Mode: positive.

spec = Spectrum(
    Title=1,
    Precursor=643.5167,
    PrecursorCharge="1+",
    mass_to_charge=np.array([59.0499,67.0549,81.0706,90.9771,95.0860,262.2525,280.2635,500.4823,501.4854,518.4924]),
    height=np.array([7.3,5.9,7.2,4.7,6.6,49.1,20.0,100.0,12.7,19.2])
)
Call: Tentatively CCCCCCCCCC=CCCC=CC(O)C(COP(=O)(O)CCN)NC(=O)CCCCCCCCCCCCCCC or a related isomer (C36H71N2O5P, [M+H]+). Estimated probability 0.52. Eluted at 44.7 min.
Chance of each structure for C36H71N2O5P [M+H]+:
- CCCCCCCCCC=CCCC=CC(O)C(COP(=O)(O)CCN)NC(=O)CCCCCCCCCCCCCCC, p=38%
- none of these, p=62%
Annotated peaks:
- 59.0499 = C3H7O+
- 67.0549 = C5H7+
- 81.0706 = C6H9+
- 95.0860 = C7H11+
- 280.2635 = C18H34NO+
- 500.4823 = C34H62NO+

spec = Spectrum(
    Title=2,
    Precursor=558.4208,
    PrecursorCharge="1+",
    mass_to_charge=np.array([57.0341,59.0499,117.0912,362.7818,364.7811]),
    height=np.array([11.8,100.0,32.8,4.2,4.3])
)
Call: [M+NH4]+ of C27H56O10; best candidate, uncertain: PPG (9), CC(O)COC(C)COC(C)COC(C)COC(C)COC(C)COC(C)COC(C)COC(C)CO. Likely class: Organooxygen compounds. Estimated probability 0.58. Eluted at 44.7 min.
Chance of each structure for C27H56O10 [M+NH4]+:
- PPG (9), CC(O)COC(C)COC(C)COC(C)COC(C)COC(C)COC(C)COC(C)COC(C)CO, p=58%
- none of these, p=42%
Annotated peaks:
- 57.0341 = C3H5O+
- 59.0499 = C3H7O+
- 117.0912 = C6H13O2+

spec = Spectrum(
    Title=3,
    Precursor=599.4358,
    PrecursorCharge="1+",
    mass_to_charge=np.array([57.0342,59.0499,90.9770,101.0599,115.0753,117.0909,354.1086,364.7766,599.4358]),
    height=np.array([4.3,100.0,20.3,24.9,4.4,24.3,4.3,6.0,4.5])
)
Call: Tentatively CC(O)COC(C)COC(C)COC(C)COC(C)COCC(C)OCC(C)OCC(C)OCC(C)OCC(C)O or a related isomer (C30H62O11, [M+H]+). Likely class: Organooxygen compounds. Estimated probability 0.52. Eluted at 44.8 min.
Chance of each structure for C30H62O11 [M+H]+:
- PPG (10), CC(O)COC(C)COC(C)COC(C)COC(C)COC(C)COC(C)COC(C)COC(C)COC(C)CO, p=30%
- CC(O)COC(C)COC(C)COC(C)COC(C)COCC(C)OCC(C)OCC(C)OCC(C)OCC(C)O, p=13%
- none of these, p=57%
Annotated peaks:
- 57.0342 = C3H5O+
- 59.0499 = C3H7O+
- 101.0599 = C5H9O2+
- 115.0753 = C6H11O2+
- 117.0909 = C6H13O2+
- 599.4358 = C30H63O11+ (precursor)

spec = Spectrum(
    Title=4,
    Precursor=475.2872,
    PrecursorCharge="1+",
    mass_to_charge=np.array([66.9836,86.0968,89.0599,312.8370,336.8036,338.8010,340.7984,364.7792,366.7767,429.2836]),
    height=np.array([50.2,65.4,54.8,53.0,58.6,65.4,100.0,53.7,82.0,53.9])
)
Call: Neutral losses: CH2O2 to 429.2836. By mass alone: 89.0599 C4H9O2+, 86.0968 C5H12N+. No formula scored well. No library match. Eluted at 44.8 min.

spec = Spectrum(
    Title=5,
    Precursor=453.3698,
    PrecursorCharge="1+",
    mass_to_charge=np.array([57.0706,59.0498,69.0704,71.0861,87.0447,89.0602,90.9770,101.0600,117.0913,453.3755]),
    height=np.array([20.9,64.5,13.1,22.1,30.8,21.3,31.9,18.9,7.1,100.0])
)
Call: By mass alone: 117.0913 C6H13O2+, 101.0600 C5H9O2+, 89.0602 C4H9O2+, 87.0447 C4H7O2+, 71.0861 C5H11+, 69.0704 C5H9+, 59.0498 C3H7O+, 57.0706 C4H9+. No formula scored well. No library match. Eluted at 44.8 min.

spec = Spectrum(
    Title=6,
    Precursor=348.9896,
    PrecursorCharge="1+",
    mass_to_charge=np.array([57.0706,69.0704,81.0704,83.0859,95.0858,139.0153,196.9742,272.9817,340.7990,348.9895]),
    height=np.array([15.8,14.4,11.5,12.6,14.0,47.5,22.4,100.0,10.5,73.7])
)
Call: Composition C9H18Cl3NaO4P+; not identified further. Eluted at 44.8 min.

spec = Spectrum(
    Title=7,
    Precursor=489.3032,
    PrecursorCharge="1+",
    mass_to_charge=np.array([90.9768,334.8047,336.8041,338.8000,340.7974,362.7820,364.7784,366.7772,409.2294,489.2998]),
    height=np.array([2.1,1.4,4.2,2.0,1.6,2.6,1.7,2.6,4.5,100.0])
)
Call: No formula scored well. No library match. Eluted at 44.8 min.

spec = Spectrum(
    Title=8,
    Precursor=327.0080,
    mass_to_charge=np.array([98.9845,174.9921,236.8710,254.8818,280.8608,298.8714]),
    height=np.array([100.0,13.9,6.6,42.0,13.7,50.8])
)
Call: Best ion formula, uncertain: C9H19Cl3O4P+. Likely class: Organic phosphoric acids and derivatives. Estimated probability 0.66. Eluted at 44.8 min.
Chance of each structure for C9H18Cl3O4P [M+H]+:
- Tris(1-chloro-2-propyl)phosphate, CC(CCl)OP(=O)(OC(C)CCl)OC(C)CCl, p=22%
- none of these, p=78%

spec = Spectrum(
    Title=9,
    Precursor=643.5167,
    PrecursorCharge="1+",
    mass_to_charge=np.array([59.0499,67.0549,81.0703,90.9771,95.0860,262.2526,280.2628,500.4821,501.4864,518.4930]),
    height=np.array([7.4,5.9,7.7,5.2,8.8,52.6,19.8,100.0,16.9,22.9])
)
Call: Composition C36H72N2O5P+; not identified further. Eluted at 44.8 min.

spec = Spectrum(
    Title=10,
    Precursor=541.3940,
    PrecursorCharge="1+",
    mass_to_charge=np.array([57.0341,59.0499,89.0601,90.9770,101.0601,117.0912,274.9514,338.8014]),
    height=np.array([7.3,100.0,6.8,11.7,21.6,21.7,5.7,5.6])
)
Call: [M+H]+ of C27H56O10; best candidate, uncertain: PPG (9), CC(O)COC(C)COC(C)COC(C)COC(C)COC(C)COC(C)COC(C)COC(C)CO. Likely class: Organooxygen compounds. Estimated probability 0.62. Eluted at 44.8 min.
Chance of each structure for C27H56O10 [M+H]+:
- PPG (9), CC(O)COC(C)COC(C)COC(C)COC(C)COC(C)COC(C)COC(C)COC(C)CO, p=62%
- none of these, p=38%
Annotated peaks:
- 57.0341 = C3H5O+
- 59.0499 = C3H7O+
- 89.0601 = C4H9O2+
- 101.0601 = C5H9O2+
- 117.0912 = C6H13O2+

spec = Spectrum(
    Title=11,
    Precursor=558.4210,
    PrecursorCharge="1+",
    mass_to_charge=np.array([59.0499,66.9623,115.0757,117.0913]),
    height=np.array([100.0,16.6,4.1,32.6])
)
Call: [M+NH4]+ of C27H56O10; best candidate, uncertain: PPG (9), CC(O)COC(C)COC(C)COC(C)COC(C)COC(C)COC(C)COC(C)COC(C)CO. Likely class: Organooxygen compounds. Estimated probability 0.57. Eluted at 44.8 min.
Chance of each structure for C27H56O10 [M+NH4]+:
- PPG (9), CC(O)COC(C)COC(C)COC(C)COC(C)COC(C)COC(C)COC(C)COC(C)CO, p=57%
- none of these, p=43%
Annotated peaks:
- 59.0499 = C3H7O+
- 115.0757 = C6H11O2+
- 117.0913 = C6H13O2+

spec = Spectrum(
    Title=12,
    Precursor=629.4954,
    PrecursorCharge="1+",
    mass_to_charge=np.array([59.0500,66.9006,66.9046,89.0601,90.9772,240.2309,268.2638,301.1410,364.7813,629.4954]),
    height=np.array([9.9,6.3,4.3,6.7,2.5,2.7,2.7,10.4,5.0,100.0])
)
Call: By mass alone: 89.0601 C4H9O2+. No formula scored well. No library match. Eluted at 44.8 min.

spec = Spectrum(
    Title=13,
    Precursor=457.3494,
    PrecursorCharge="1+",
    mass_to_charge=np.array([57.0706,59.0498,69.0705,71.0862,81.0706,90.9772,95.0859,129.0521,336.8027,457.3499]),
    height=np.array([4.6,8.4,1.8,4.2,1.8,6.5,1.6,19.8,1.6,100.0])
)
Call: By mass alone: 95.0859 C7H11+, 81.0706 C6H9+, 71.0862 C5H11+, 69.0705 C5H9+, 59.0498 C3H7O+. No formula scored well. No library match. Eluted at 44.9 min.

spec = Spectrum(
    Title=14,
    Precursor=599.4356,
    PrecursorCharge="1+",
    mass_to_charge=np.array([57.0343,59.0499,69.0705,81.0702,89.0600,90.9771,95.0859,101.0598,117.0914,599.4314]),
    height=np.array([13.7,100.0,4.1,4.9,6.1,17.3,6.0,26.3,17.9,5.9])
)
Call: Tentatively CC(O)COC(C)COC(C)COC(C)COC(C)COCC(C)OCC(C)OCC(C)OCC(C)OCC(C)O or a related isomer (C30H62O11, [M+H]+). Estimated probability 0.52. Eluted at 44.9 min.
Chance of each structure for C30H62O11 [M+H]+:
- PPG (10), CC(O)COC(C)COC(C)COC(C)COC(C)COC(C)COC(C)COC(C)COC(C)COC(C)CO, p=30%
- CC(O)COC(C)COC(C)COC(C)COC(C)COCC(C)OCC(C)OCC(C)OCC(C)OCC(C)O, p=13%
- none of these, p=57%
Annotated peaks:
- 57.0343 = C3H5O+
- 59.0499 = C3H7O+
- 69.0705 = C5H9+
- 81.0702 = C6H9+
- 89.0600 = C4H9O2+
- 95.0859 = C7H11+
- 101.0598 = C5H9O2+
- 117.0914 = C6H13O2+
- 599.4314 = C30H63O11+ (precursor)

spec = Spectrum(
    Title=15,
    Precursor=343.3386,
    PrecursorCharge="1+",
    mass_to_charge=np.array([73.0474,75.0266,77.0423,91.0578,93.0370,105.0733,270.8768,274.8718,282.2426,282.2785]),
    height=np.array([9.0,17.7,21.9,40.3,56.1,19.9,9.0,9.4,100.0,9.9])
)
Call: No formula scored well. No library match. Eluted at 44.9 min.

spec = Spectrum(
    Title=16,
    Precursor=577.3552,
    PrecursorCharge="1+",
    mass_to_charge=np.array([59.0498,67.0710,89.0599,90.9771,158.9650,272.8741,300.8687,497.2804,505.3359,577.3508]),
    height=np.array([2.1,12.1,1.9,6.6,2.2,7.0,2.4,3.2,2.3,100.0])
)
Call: By mass alone: 89.0599 C4H9O2+, 59.0498 C3H7O+. No formula scored well. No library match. Eluted at 44.9 min.

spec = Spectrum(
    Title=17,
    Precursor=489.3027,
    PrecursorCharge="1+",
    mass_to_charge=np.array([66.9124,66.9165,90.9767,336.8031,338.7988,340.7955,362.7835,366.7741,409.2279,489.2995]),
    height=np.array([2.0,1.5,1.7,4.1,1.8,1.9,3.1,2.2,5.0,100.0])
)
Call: No formula scored well. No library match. Eluted at 44.9 min.

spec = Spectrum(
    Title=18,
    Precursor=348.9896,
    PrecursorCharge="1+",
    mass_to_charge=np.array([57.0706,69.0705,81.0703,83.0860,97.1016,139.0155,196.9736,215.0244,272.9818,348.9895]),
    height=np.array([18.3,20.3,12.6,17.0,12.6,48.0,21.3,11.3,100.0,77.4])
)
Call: Composition C9H18Cl3NaO4P+; not identified further. Eluted at 44.9 min.

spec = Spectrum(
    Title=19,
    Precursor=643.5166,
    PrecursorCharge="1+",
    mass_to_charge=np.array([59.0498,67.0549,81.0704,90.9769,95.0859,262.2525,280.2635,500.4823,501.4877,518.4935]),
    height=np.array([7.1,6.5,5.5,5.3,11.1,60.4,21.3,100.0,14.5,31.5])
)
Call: Tentatively CCCCCCCCCC=CCCC=CC(O)C(COP(=O)(O)CCN)NC(=O)CCCCCCCCCCCCCCC or a related isomer (C36H71N2O5P, [M+H]+). Likely class: Sphingolipids. Estimated probability 0.52. Eluted at 44.9 min.
Chance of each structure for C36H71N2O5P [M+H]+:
- CCCCCCCCCC=CCCC=CC(O)C(COP(=O)(O)CCN)NC(=O)CCCCCCCCCCCCCCC, p=38%
- none of these, p=62%
Annotated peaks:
- 59.0498 = C3H7O+
- 67.0549 = C5H7+
- 81.0704 = C6H9+
- 95.0859 = C7H11+
- 280.2635 = C18H34NO+
- 500.4823 = C34H62NO+
- 518.4935 = C34H64NO2+

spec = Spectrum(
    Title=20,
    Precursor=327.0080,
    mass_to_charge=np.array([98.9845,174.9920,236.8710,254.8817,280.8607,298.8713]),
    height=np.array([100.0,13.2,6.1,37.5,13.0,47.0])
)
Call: Best ion formula, uncertain: C9H19Cl3O4P+. Estimated probability 0.66. Eluted at 44.9 min.
Chance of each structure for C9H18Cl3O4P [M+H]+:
- Tris(1-chloro-2-propyl)phosphate, CC(CCl)OP(=O)(OC(C)CCl)OC(C)CCl, p=22%
- none of these, p=78%

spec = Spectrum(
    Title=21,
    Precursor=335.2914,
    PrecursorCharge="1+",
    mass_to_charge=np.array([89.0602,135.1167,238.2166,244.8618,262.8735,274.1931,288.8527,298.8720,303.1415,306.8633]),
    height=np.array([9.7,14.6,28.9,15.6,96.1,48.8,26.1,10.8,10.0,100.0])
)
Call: By mass alone: 135.1167 C10H15+, 89.0602 C4H9O2+. No formula scored well. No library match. Eluted at 44.9 min.

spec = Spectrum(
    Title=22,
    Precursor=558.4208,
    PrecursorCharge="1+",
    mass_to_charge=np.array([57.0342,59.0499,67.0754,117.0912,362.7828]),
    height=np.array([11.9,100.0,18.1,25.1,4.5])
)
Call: [M+NH4]+ of C27H56O10; best candidate, uncertain: PPG (9), CC(O)COC(C)COC(C)COC(C)COC(C)COC(C)COC(C)COC(C)COC(C)CO. Estimated probability 0.57. Eluted at 44.9 min.
Chance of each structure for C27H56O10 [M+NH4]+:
- PPG (9), CC(O)COC(C)COC(C)COC(C)COC(C)COC(C)COC(C)COC(C)COC(C)CO, p=57%
- none of these, p=43%
Annotated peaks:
- 57.0342 = C3H5O+
- 59.0499 = C3H7O+
- 117.0912 = C6H13O2+

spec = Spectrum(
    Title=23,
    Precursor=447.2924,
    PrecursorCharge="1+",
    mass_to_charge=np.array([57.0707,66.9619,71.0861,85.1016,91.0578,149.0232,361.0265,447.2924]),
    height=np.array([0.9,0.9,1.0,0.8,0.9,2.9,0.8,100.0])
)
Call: Composition C21H44NaO8+; not identified further. Another ion of the same compound would help confirm this. Eluted at 44.9 min.

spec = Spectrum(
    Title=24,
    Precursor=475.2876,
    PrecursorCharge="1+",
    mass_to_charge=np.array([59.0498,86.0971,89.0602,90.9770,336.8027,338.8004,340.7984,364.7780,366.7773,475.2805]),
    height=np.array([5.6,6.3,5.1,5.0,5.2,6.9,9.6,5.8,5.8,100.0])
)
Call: By mass alone: 89.0602 C4H9O2+, 86.0971 C5H12N+, 59.0498 C3H7O+. No formula scored well. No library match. Eluted at 45.0 min.

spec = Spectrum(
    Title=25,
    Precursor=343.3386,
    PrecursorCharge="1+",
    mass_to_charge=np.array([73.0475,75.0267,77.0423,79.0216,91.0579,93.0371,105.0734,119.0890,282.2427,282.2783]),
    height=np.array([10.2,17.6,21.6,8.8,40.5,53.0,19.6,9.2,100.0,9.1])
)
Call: No formula scored well. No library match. Eluted at 45.0 min.

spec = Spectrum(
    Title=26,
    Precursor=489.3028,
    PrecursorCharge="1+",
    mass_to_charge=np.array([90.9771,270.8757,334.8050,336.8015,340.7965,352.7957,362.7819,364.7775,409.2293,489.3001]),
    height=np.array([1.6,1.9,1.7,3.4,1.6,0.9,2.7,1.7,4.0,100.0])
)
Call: No formula scored well. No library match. Eluted at 45.0 min.

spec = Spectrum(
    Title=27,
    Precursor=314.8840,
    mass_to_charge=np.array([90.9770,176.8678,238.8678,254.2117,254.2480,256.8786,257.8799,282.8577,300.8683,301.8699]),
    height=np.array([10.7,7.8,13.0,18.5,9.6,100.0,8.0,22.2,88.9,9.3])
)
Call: Likely inorganic or metal-containing ion. Estimated probability 0.80. Eluted at 45.0 min.

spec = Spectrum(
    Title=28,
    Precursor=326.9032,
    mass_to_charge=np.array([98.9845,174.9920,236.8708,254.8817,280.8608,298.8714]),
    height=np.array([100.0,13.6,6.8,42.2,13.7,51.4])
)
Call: Likely inorganic or metal-containing ion. Estimated probability 0.80. Eluted at 45.0 min.

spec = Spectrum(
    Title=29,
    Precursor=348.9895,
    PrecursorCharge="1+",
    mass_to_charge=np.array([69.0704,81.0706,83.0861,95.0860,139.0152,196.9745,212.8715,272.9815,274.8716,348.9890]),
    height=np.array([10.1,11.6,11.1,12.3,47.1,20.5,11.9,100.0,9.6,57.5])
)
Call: Composition C9H18Cl3NaO4P+; not identified further. Eluted at 45.0 min.

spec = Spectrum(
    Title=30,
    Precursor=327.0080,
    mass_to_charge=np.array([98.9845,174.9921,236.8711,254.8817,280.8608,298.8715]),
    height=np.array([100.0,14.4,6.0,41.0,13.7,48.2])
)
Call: Best ion formula, uncertain: C9H19Cl3O4P+. Estimated probability 0.66. Eluted at 45.0 min.
Chance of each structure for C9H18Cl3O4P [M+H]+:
- Tris(1-chloro-2-propyl)phosphate, CC(CCl)OP(=O)(OC(C)CCl)OC(C)CCl, p=22%
- none of these, p=78%

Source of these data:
Organism or sample type: Bathymodiolus gladius
Instrument: Q Exactive
Preparation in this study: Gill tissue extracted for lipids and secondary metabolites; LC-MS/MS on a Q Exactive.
This injection: material: gill tissue
Dataset: Bathymodiolus comp
Repository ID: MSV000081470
